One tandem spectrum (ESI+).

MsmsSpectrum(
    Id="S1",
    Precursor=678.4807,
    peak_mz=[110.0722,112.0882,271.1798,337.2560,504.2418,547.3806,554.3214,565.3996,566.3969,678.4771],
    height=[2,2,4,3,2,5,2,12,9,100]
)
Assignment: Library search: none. Formula: undetermined. tR 247 s.

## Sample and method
Instrument: maXis
Method: maXis Q-ToF LC-MS/MS
Run type: standard
Material: synthetic conjugated bile acid mixture (bile acids CA, CDCA, DCA, HDCA, UDCA, muricholic acids with amino acids)
Title: Synthetic Conjugated Bile Acid Mixtures qtof
Tags: bile acids, synthesis, standards
